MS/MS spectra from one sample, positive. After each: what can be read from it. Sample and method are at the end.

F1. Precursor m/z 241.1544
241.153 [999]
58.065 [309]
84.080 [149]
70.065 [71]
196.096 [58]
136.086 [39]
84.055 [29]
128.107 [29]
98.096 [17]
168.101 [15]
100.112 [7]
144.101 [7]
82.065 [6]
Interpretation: Low-mass fragments fit 128.107 C7H14NO+, 98.096 C6H12N+, 84.080 C5H10N+, 70.065 C4H8N+, 58.065 C3H8N+. Often a marker: 84.080 (lysine or pipecolate immonium), 70.065 (proline immonium); isomers are possible. Observed at 9.8 min.

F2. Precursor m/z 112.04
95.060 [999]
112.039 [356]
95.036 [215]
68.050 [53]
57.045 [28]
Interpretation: Low-mass fragments fit 68.050 C4H6N+. Observed at 9.8 min.

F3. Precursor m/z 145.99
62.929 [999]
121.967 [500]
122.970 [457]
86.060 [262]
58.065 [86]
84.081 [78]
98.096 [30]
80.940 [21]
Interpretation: Likely inorganic or metal-containing ion. Observed at 9.8 min.

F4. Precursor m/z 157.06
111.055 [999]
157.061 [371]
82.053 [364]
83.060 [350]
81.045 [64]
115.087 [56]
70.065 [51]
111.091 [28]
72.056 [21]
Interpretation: Low-mass fragments fit 111.055 C5H7N2O+, 83.060 C4H7N2+, 81.045 C4H5N2+, 70.065 C4H8N+. Observed at 9.8 min.

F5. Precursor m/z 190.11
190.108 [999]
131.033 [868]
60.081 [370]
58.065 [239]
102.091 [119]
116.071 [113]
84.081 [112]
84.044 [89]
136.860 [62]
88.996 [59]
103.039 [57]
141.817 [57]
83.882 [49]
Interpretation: Low-mass fragments fit 84.081 C5H10N+, 60.081 C3H10N+, 58.065 C3H8N+. Observed at 9.8 min.

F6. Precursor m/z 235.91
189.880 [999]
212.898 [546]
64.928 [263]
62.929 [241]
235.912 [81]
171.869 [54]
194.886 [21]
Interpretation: Likely inorganic or metal-containing ion. Observed at 9.8 min.

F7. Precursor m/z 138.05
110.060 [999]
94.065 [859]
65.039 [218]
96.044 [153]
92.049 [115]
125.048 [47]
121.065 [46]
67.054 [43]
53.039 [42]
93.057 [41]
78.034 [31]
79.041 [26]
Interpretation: Low-mass fragments fit 65.039 C5H5+. Observed at 9.8 min.

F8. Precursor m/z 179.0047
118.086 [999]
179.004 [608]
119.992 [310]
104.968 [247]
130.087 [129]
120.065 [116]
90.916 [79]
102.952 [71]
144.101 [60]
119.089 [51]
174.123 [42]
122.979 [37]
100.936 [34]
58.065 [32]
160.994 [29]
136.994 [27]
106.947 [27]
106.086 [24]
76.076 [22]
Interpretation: Not annotated. Observed at 9.9 min.

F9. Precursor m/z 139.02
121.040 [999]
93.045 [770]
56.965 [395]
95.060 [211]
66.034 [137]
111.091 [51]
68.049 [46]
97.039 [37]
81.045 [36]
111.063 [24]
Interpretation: Low-mass fragments fit 93.045 C5H5N2+, 66.034 C4H4N+. Observed at 9.9 min.

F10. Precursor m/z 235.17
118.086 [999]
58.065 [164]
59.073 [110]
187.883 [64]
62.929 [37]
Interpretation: Possibly a dimer of the ion at 118.086. Low-mass fragments fit 58.065 C3H8N+. Observed at 9.9 min.

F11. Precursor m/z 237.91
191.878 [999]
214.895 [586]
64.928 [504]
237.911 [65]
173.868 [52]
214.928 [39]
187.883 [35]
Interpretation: Likely inorganic or metal-containing ion. Observed at 9.9 min.

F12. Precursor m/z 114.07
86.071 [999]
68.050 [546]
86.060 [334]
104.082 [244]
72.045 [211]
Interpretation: Unknown. Observed at 9.9 min.

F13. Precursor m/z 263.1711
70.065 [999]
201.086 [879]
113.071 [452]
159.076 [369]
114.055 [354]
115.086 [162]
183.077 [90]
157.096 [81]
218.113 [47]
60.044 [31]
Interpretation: Low-mass fragments fit 114.055 C5H8NO2+, 113.071 C5H9N2O+, 70.065 C4H8N+. Often a marker: 70.065 (proline immonium); isomers are possible. Observed at 9.9 min.

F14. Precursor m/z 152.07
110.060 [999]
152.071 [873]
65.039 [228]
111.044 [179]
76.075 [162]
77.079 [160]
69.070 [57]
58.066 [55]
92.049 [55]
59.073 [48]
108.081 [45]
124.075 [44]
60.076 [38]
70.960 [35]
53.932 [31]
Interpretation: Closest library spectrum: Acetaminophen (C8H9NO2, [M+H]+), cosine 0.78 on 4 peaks; too weak to name it. Low-mass fragments fit 111.044 C6H7O2+, 110.060 C6H8NO+, 76.075 C3H10NO+, 69.070 C5H9+, 65.039 C5H5+, 58.066 C3H8N+. Observed at 9.9 min.

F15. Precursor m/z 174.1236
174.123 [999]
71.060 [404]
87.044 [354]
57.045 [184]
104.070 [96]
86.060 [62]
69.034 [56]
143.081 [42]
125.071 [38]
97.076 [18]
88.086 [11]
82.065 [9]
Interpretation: Low-mass fragments fit 143.081 C6H11N2O2+, 104.070 C4H10NO2+, 87.044 C4H7O2+, 86.060 C4H8NO+, 71.060 C3H7N2+, 69.034 C4H5O+, 57.045 C2H5N2+. Observed at 9.9 min.

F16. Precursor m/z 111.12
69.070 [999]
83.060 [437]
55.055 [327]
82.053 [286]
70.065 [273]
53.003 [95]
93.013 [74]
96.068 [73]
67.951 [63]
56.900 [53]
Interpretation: Unknown. Observed at 9.9 min.

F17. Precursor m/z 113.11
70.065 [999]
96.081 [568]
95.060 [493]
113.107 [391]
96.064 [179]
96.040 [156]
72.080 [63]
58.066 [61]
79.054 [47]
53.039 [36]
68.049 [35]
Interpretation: Not annotated. Observed at 9.9 min.

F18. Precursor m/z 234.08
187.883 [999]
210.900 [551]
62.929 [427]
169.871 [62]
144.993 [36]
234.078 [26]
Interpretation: Likely inorganic or metal-containing ion. Observed at 10.0 min.

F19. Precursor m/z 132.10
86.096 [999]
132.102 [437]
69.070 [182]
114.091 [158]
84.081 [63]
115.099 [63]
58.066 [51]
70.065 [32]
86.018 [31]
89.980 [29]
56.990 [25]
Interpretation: Low-mass fragments fit 114.091 C6H12NO+, 86.096 C5H12N+, 58.066 C3H8N+. Often a marker: 86.096 (leucine or isoleucine immonium); isomers are possible. Observed at 10.0 min.

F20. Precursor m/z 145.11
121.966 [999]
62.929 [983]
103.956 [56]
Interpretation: Likely inorganic or metal-containing ion. Observed at 10.0 min.

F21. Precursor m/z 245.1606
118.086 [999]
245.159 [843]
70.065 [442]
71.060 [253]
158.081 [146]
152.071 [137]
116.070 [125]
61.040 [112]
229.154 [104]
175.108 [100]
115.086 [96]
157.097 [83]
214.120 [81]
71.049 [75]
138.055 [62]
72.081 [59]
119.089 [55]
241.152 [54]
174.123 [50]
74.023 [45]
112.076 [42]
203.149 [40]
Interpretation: Low-mass fragments fit 158.081 C7H12NO3+, 157.097 C7H13N2O2+, 118.086 C5H12NO2+, 72.081 C4H10N+, 71.060 C3H7N2+, 71.049 C4H7O+, 70.065 C4H8N+. Often a marker: 70.065 (proline immonium); isomers are possible. Observed at 10.0 min.

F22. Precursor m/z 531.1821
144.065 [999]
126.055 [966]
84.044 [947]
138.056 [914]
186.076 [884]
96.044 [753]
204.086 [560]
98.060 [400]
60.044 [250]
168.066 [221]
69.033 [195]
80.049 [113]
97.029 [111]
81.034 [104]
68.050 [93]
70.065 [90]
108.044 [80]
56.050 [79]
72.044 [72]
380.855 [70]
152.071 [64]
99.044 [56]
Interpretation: Low-mass fragments fit 168.066 C8H10NO3+, 144.065 C6H10NO3+, 126.055 C6H8NO2+, 108.044 C6H6NO+, 99.044 C5H7O2+, 98.060 C5H8NO+, 97.029 C5H5O2+, 96.044 C5H6NO+, 84.044 C4H6NO+, 81.034 C5H5O+, 80.049 C5H6N+, 72.044 C3H6NO+, 70.065 C4H8N+, 69.033 C4H5O+, 68.050 C4H6N+, 60.044 C2H6NO+, 56.050 C3H6N+. Often a marker: 84.044 (glutamate or glutamine fragment); isomers are possible. Observed at 10.0 min.

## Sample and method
Sample origin: Homo sapiens
Mass spectrometer: Q Exactive
Study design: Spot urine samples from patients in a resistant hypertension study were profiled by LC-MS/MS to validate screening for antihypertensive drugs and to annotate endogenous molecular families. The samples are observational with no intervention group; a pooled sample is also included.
Clinical group: resistant hypertension patients
Method: pHILIC, Q Exactive, positive mode MS/MS
Extract: chloroform/methanol/water (1:3:1)
Smoking: ExSmoker
Material: urine
Title: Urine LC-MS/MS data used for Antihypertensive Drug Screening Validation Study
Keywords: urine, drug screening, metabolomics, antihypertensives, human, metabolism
